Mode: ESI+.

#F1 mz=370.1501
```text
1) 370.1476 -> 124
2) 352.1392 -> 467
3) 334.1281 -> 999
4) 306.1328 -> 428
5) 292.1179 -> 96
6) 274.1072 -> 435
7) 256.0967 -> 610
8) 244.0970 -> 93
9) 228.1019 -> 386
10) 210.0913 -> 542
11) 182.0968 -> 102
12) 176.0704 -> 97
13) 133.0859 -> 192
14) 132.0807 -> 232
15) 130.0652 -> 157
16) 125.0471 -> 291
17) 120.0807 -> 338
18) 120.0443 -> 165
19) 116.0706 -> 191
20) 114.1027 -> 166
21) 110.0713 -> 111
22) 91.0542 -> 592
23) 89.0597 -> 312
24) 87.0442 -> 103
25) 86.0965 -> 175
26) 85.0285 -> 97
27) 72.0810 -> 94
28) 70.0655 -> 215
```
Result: Precursor loses H2O to 352.1392, 2 H2O to 334.1281. Candidate ion formulas, none certain: C17H24NO8+ (score 0.70, explains 93%). Top candidate: [M+H]+ of C17H23NO8. If C17H24NO8+: main product ions: 352.1392 C17H22NO7+, 334.1281 C17H20NO6+, 306.1328 C16H20NO5+, 292.1179 C15H18NO5+, 274.1072 C15H16NO4+, 256.0967 C15H14NO3+, 244.0970 C14H14NO3+, 228.1019 C14H14NO2+, 210.0913 C14H12NO+, 182.0968 C13H12N+, 176.0704 C10H10NO2+, 132.0807 C9H10N+, 130.0652 C9H8N+, 120.0807 C8H10N+, 120.0443 C7H6NO+, 116.0706 C5H10NO2+, 91.0542 C7H7+, 89.0597 C4H9O2+, 87.0442 C4H7O2+, 86.0965 C5H12N+, 85.0285 C4H5O2+, 72.0810 C4H10N+, 70.0655 C4H8N+. Retention time: 102 s.

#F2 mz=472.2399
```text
1) 393.2096 -> 883
2) 306.1205 -> 110 C15H18N2O5+•
3) 302.1339 -> 60 C12H20N3O6+
4) 244.0927 -> 116 C9H14N3O5+
5) 229.1552 -> 160 C11H21N2O3+
6) 229.1185 -> 127 C10H17N2O4+
7) 228.1347 -> 121 C10H18N3O3+
8) 227.1033 -> 170 C10H15N2O4+
9) 201.1228 -> 282 C9H17N2O3+
10) 200.1396 -> 131 C9H18N3O2+
11) 187.1076 -> 704 C8H15N2O3+
12) 173.0918 -> 233 C7H13N2O3+
13) 144.0804 -> 65 C10H10N+
14) 143.1179 -> 128 C7H15N2O+
15) 142.1221 -> 59 C8H16NO+
16) 133.0612 -> 97 C4H9N2O3+
17) 132.1021 -> 56 C6H14NO2+
18) 129.1022 -> 403 C6H13N2O+
19) 116.0705 -> 457 C5H10NO2+
20) 110.0714 -> 556 C5H8N3+
21) 103.0392 -> 140 C4H7O3+
22) 101.0709 -> 305 C4H9N2O+
23) 89.0597 -> 132 C4H9O2+
24) 86.0965 -> 711 C5H12N+
25) 84.0810 -> 184 C5H10N+
26) 84.0445 -> 146 C4H6NO+
27) 72.0811 -> 133 C4H10N+
28) 70.0654 -> 999 C4H8N+
```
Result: C20H34N5O8+; most likely C20H33N5O8 as [M+H]+. No structure assigned. This scan alone may not settle the call. Estimated probability 0.92. Retention time: 104 s.

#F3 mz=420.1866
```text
1) 366.2010 -> 84
2) 358.1844 -> 255
3) 274.1191 -> 91
4) 273.1186 -> 182 C10H17N4O5+
5) 245.0919 -> 299 C13H13N2O3+
6) 239.1137 -> 356 C10H15N4O3+
7) 215.1382 -> 87 C10H19N2O3+
8) 201.1236 -> 77 C9H17N2O3+
9) 195.0872 -> 191
10) 188.0704 -> 68 C11H10NO2+
11) 187.0865 -> 177 C11H11N2O+
12) 173.1287 -> 82 C8H17N2O2+
13) 170.0598 -> 195 C11H8NO+
14) 167.0930 -> 164 C7H11N4O+
15) 164.1075 -> 74 C10H14NO+
16) 159.0916 -> 999 C10H11N2+
17) 149.0235 -> 79 C8H5O3+
18) 144.0805 -> 362 C10H10N+
19) 136.0754 -> 74 C8H10NO+
20) 132.0806 -> 96 C9H10N+
21) 130.0652 -> 178 C9H8N+
22) 129.1020 -> 69 C6H13N2O+
23) 116.0705 -> 288 C5H10NO2+
24) 110.0711 -> 393 C5H8N3+
25) 86.0965 -> 532 C5H12N+
26) 74.0603 -> 173 C3H8NO+
27) 72.0810 -> 287 C4H10N+
28) 70.0653 -> 426 C4H8N+
```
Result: Ion formula probably C19H26N5O6+. Estimated probability 0.60. Retention time: 104 s.

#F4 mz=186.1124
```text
1) 186.1125 -> 340 C9H16NO3+ (precursor)
2) 168.1016 -> 81 C9H14NO2+ (H2O lost)
3) 168.0656 -> 76
4) 164.0174 -> 137
5) 145.1334 -> 66
6) 144.0656 -> 265 C6H10NO3+ (C3H6 lost)
7) 140.1432 -> 149
8) 140.1069 -> 999 C8H14NO+ (CH2O2 lost)
9) 128.1068 -> 72 C7H14NO+ (C2H2O2 lost)
10) 126.0913 -> 133 C7H12NO+ (C2H4O2 lost)
11) 126.0549 -> 959 C6H8NO2+ (C3H8O lost)
12) 124.0393 -> 94 C6H6NO2+ (C3H10O lost)
13) 116.0705 -> 106 C5H10NO2+ (C4H6O lost)
14) 113.9637 -> 90
15) 112.1120 -> 247 C7H14N+ (C2H2O3 lost)
16) 102.9703 -> 112
17) 98.0964 -> 63 C6H12N+ (C3H4O3 lost)
18) 98.0601 -> 164 C5H8NO+ (C4H8O2 lost)
19) 97.0284 -> 88 C5H5O2+ (C4H11NO lost)
20) 86.0964 -> 218 C5H12N+
21) 84.9597 -> 578
22) 84.0808 -> 111 C5H10N+
23) 84.0444 -> 392 C4H6NO+
24) 72.0810 -> 97 C4H10N+
25) 71.0494 -> 295 C4H7O+
26) 70.0654 -> 334 C4H8N+
27) 60.0448 -> 99 C2H6NO+
28) 56.9652 -> 125
```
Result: C9H16NO3+; most likely C9H15NO3 as [M+H]+. No structure assigned. Estimated probability 0.90. Retention time: 106 s.

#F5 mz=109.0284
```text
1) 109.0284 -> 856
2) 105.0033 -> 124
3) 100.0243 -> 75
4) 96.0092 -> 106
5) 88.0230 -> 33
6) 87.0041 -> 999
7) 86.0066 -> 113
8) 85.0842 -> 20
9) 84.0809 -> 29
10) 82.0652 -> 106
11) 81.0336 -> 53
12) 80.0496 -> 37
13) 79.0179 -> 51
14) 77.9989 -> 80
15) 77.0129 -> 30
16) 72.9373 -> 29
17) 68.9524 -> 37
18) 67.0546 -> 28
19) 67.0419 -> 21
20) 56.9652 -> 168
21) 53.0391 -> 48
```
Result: Ion formula probably C6H5O2+. Possibly formed in the source. Much of the strong signal is not assigned to this ion. Retention time: 108 s.

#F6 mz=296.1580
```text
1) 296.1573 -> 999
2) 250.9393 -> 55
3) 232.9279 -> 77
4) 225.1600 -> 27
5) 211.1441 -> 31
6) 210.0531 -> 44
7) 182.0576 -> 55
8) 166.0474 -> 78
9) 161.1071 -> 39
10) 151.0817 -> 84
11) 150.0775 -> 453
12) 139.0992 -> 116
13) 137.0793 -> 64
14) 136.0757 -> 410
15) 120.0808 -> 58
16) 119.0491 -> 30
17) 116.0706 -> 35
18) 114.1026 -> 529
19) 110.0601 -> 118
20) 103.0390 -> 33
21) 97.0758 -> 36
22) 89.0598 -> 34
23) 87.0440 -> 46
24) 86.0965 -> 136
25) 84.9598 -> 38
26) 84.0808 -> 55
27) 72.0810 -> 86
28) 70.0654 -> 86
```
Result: Low-mass fragments fit 150.0775 C6H8N5+, 116.0706 C5H10NO2+, 114.1026 C5H12N3+, 110.0601 C6H8NO+, 103.0390 C4H7O3+, 97.0758 C5H9N2+, 89.0598 C4H9O2+, 87.0440 C4H7O2+, 86.0965 C5H12N+, 84.0808 C5H10N+, 72.0810 C4H10N+, 70.0654 C4H8N+. Retention time: 109 s.

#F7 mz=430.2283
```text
1) 395.1910 -> 93 C18H27N4O6+ (H2O + NH3 lost)
2) 233.1497 -> 92 C10H21N2O4+
3) 229.1542 -> 112 C11H21N2O3+
4) 217.1187 -> 226 C9H17N2O4+
5) 215.1393 -> 213 C10H19N2O3+
6) 201.0756 -> 187 C9H13O5+
7) 198.1320 -> 89
8) 197.1283 -> 532 C10H17N2O2+
9) 187.1077 -> 108 C8H15N2O3+
10) 185.1646 -> 91 C10H21N2O+
11) 177.1121 -> 135 C8H17O4+
12) 170.1374 -> 99
13) 169.1335 -> 611 C9H17N2O+
14) 157.1334 -> 160 C8H17N2O+
15) 156.1383 -> 89 C9H18NO+
16) 139.0389 -> 186 C7H7O3+
17) 133.0859 -> 479
18) 131.0340 -> 92 C5H7O4+
19) 129.0546 -> 178 C6H9O3+
20) 116.0706 -> 296 C5H10NO2+
21) 113.0233 -> 166 C5H5O3+
22) 89.0597 -> 815 C4H9O2+
23) 87.0441 -> 524 C4H7O2+
24) 86.0965 -> 773 C5H12N+
25) 85.0285 -> 287 C4H5O2+
26) 72.0810 -> 232 C4H10N+
27) 70.0654 -> 999 C4H8N+
28) 69.0338 -> 95 C4H5O+
```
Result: Ion formula probably C18H32N5O7+. This scan alone may not settle the call. Estimated probability 0.79. Retention time: 110 s.

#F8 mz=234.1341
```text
1) 234.1301 -> 141
2) 216.1595 -> 165
3) 216.1228 -> 429 C10H18NO4+ (H2O lost)
4) 207.0539 -> 419
5) 198.1127 -> 420 C10H16NO3+ (2 H2O lost)
6) 189.0434 -> 429
7) 163.0278 -> 207
8) 156.0770 -> 255
9) 138.0919 -> 192 C8H12NO+ (C2H8O4 lost)
10) 137.0458 -> 145
11) 120.0809 -> 225 C8H10N+
12) 116.0702 -> 163 C5H10NO2+
13) 110.0713 -> 438
14) 102.9705 -> 167
15) 88.0756 -> 297 C4H10NO+
16) 86.0965 -> 925 C5H12N+
17) 85.0478 -> 153
18) 84.9598 -> 788
19) 84.0810 -> 223 C5H10N+
20) 84.0445 -> 597 C4H6NO+
21) 74.0603 -> 209 C3H8NO+
22) 73.0650 -> 155 C4H9O+
23) 72.0811 -> 769 C4H10N+
24) 70.0654 -> 999 C4H8N+
25) 69.0703 -> 164 C5H9+
26) 60.0448 -> 120 C2H6NO+
27) 56.9653 -> 363
28) 55.0547 -> 160 C4H7+
```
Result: Ion formula probably C10H20NO5+. This scan alone may not settle the call. Estimated probability 0.77. Retention time: 110 s.

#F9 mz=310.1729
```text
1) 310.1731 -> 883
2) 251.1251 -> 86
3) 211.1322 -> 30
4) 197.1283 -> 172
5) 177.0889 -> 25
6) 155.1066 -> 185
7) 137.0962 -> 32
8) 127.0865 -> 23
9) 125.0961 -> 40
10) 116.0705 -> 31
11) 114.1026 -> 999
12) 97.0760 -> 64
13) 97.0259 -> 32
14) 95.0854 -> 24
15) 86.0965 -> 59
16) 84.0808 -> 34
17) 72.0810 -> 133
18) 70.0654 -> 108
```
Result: Low-mass fragments fit 155.1066 C9H15O2+, 114.1026 C5H12N3+, 97.0760 C5H9N2+, 86.0965 C5H12N+, 72.0810 C4H10N+, 70.0654 C4H8N+. Retention time: 111 s.

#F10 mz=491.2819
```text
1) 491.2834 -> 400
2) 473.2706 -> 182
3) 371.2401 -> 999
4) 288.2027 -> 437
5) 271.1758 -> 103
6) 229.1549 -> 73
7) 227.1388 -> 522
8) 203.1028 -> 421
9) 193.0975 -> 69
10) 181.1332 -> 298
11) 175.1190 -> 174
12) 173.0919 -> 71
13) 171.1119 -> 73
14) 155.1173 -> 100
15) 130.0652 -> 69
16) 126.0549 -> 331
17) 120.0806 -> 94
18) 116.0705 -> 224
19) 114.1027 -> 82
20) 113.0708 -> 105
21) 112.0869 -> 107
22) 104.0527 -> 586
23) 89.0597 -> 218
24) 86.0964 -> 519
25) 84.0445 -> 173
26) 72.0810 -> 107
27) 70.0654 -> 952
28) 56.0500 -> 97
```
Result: Precursor loses H2O to 473.2706, C8H13NO5 to 288.2027. Low-mass fragments fit 173.0919 C7H13N2O3+, 130.0652 C9H8N+, 126.0549 C6H8NO2+, 120.0806 C8H10N+, 116.0705 C5H10NO2+, 113.0708 C5H9N2O+, 112.0869 C5H10N3+, 89.0597 C4H9O2+, 86.0964 C5H12N+, 84.0445 C4H6NO+, 72.0810 C4H10N+, 70.0654 C4H8N+, 56.0500 C3H6N+. Retention time: 113 s.

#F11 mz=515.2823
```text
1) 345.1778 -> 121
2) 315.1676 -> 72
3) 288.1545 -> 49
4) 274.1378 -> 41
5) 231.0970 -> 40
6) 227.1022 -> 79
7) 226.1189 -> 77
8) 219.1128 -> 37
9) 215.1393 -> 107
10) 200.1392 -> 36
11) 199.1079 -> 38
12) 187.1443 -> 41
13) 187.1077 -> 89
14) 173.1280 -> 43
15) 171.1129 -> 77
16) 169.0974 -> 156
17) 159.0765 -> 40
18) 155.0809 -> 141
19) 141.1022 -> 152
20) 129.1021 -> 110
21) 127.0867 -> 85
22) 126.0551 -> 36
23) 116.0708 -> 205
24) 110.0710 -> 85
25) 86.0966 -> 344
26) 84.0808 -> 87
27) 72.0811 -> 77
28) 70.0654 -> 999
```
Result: Low-mass fragments fit 171.1129 C8H15N2O2+, 169.0974 C8H13N2O2+, 141.1022 C7H13N2O+, 129.1021 C6H13N2O+, 127.0867 C6H11N2O+, 116.0708 C5H10NO2+, 110.0710 C5H8N3+, 86.0966 C5H12N+, 84.0808 C5H10N+, 72.0811 C4H10N+, 70.0654 C4H8N+. Candidate ion formulas, none certain: C22H39N6O8+ (score 0.10, explains 100%). Retention time: 113 s.

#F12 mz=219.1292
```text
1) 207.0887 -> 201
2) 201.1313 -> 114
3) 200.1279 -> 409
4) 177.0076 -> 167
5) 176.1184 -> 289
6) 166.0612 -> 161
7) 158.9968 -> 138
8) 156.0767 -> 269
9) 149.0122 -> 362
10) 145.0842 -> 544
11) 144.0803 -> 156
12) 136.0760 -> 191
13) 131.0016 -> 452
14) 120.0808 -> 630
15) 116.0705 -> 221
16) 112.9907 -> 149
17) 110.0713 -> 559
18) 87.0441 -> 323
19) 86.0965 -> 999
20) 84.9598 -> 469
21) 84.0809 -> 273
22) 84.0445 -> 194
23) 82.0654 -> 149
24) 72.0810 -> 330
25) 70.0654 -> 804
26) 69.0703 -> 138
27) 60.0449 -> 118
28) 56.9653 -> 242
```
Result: Low-mass fragments fit 86.0965 C5H12N+, 84.0809 C5H10N+, 84.0445 C4H6NO+, 82.0654 C5H8N+, 72.0810 C4H10N+, 70.0654 C4H8N+, 60.0449 C2H6NO+. Retention time: 115 s.

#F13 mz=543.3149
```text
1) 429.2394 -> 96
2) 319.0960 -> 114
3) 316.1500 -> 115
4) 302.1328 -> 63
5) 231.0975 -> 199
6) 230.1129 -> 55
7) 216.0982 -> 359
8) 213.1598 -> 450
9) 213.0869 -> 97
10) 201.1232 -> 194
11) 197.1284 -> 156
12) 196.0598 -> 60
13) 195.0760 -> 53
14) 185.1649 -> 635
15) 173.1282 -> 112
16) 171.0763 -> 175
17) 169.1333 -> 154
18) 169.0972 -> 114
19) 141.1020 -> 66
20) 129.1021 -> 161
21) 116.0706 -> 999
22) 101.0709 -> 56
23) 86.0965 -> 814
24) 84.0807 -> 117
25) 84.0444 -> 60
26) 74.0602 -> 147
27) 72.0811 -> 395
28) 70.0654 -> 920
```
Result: Low-mass fragments fit 171.0763 C7H11N2O3+, 169.0972 C8H13N2O2+, 129.1021 C6H13N2O+, 116.0706 C5H10NO2+, 101.0709 C4H9N2O+, 86.0965 C5H12N+, 84.0807 C5H10N+, 84.0444 C4H6NO+, 74.0602 C3H8NO+, 72.0811 C4H10N+, 70.0654 C4H8N+. Retention time: 116 s.

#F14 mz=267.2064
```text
1) 267.2063 -> 999 C15H27N2O2+ (precursor)
2) 250.1436 -> 83
3) 239.1484 -> 39
4) 221.1371 -> 90
5) 220.1331 -> 189
6) 209.0785 -> 46
7) 197.1283 -> 90 C10H17N2O2+ (C5H10 lost)
8) 193.1699 -> 142 C12H21N2+ (C3H6O2 lost)
9) 179.1180 -> 50 C10H15N2O+ (C5H12O lost)
10) 177.1019 -> 143
11) 160.0283 -> 46
12) 157.0972 -> 50 C7H13N2O2+
13) 147.1128 -> 47 C6H15N2O2+
14) 137.1072 -> 69 C8H13N2+
15) 133.0858 -> 147
16) 130.0861 -> 51 C6H12NO2+
17) 129.1022 -> 51 C6H13N2O+
18) 123.0917 -> 85 C7H11N2+
19) 120.0808 -> 406 C8H10N+
20) 107.0491 -> 63 C7H7O+
21) 89.0597 -> 287
22) 87.0441 -> 272 C4H7O2+
23) 86.0965 -> 80 C5H12N+
24) 84.0809 -> 102 C5H10N+
25) 84.0445 -> 46 C4H6NO+
26) 73.0287 -> 236 C3H5O2+
27) 72.0811 -> 78 C4H10N+
28) 70.0654 -> 160 C4H8N+
```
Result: Ion formula probably C15H27N2O2+. Estimated probability 0.68. Retention time: 116 s.

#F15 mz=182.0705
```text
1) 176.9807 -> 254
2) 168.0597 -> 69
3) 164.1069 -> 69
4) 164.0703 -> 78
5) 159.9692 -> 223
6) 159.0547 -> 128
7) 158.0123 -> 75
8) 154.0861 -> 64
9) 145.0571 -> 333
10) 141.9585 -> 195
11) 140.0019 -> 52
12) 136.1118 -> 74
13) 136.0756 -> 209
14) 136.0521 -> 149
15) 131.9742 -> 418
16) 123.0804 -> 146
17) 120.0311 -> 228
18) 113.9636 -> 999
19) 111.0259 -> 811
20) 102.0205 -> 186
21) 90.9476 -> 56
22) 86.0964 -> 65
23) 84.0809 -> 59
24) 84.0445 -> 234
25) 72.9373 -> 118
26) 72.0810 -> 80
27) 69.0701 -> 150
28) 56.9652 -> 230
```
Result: Low-mass fragments fit 72.0810 C4H10N+. Retention time: 117 s.

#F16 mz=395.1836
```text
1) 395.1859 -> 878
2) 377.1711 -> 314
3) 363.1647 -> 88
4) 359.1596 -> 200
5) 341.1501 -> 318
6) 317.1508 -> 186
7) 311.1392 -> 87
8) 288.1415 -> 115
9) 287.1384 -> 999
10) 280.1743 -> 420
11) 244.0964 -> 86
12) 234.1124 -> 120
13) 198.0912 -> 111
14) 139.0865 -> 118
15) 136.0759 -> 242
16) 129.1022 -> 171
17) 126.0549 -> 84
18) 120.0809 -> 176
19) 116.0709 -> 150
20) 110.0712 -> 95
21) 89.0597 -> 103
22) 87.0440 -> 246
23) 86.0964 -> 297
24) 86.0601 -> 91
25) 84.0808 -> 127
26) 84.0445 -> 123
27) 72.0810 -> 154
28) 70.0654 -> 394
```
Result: Low-mass fragments fit 139.0865 C7H11N2O+, 136.0759 C8H10NO+, 129.1022 C6H13N2O+, 126.0549 C6H8NO2+, 120.0809 C8H10N+, 116.0709 C5H10NO2+, 110.0712 C5H8N3+, 89.0597 C4H9O2+, 87.0440 C4H7O2+, 86.0964 C5H12N+, 86.0601 C4H8NO+, 84.0808 C5H10N+, 84.0445 C4H6NO+, 72.0810 C4H10N+, 70.0654 C4H8N+. Retention time: 117 s.

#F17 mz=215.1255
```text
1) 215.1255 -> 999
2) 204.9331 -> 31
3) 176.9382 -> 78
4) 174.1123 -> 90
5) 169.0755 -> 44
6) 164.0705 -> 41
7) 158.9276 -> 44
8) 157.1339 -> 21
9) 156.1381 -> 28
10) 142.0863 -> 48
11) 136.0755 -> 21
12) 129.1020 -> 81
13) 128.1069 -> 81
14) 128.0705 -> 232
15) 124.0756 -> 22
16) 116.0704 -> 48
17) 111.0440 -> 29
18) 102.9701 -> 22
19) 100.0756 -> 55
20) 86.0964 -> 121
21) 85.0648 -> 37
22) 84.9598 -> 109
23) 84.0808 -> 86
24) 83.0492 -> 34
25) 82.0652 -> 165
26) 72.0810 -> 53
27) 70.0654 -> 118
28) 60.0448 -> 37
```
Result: Likely inorganic or metal-containing ion. This scan alone may not settle the call. Estimated probability 0.78. Retention time: 117 s.

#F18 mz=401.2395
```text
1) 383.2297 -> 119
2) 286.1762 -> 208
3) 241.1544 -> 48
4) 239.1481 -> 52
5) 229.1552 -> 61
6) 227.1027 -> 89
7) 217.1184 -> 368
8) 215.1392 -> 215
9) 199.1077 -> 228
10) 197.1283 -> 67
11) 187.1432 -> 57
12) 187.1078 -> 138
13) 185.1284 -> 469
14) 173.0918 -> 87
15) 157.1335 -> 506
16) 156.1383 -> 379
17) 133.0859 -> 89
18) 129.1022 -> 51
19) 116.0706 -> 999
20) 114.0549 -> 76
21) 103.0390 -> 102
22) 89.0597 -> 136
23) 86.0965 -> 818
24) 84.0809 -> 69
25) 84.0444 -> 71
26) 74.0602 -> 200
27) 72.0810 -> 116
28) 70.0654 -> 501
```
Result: Precursor loses H2O to 383.2297. Low-mass fragments fit 173.0918 C7H13N2O3+, 157.1335 C8H17N2O+, 156.1383 C9H18NO+, 129.1022 C6H13N2O+, 116.0706 C5H10NO2+, 114.0549 C5H8NO2+, 103.0390 C4H7O3+, 89.0597 C4H9O2+, 86.0965 C5H12N+, 84.0809 C5H10N+, 84.0444 C4H6NO+, 74.0602 C3H8NO+, 72.0810 C4H10N+, 70.0654 C4H8N+. Candidate ion formulas, none certain: C18H33N4O6+ (score 0.49, explains 100%). Retention time: 118 s.

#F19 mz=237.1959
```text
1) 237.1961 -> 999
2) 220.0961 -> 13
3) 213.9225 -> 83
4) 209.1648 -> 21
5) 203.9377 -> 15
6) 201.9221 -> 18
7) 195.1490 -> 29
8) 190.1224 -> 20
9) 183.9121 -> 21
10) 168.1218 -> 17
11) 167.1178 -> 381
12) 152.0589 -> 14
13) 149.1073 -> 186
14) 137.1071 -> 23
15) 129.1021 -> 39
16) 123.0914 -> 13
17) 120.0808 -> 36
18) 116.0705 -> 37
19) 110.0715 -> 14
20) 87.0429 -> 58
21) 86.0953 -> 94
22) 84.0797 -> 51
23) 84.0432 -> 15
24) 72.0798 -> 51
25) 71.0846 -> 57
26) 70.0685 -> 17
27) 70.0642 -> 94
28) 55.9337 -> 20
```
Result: Low-mass fragments fit 167.1178 C9H15N2O+, 149.1073 C9H13N2+, 137.1071 C8H13N2+, 129.1021 C6H13N2O+, 120.0808 C8H10N+. Candidate ion formulas, none certain: C14H25N2O+ (score 0.15, explains 41%). Retention time: 120 s.

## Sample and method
Organism or sample type: Homo sapiens
Mass spectrometer: Q Exactive
Study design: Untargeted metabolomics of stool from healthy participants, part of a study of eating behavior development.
Sample metadata: method: C18 RP-UHPLC, Q Exactive, positive mode; material: stool; clinical group: healthy; extract: ethanol-water (9:1)
Data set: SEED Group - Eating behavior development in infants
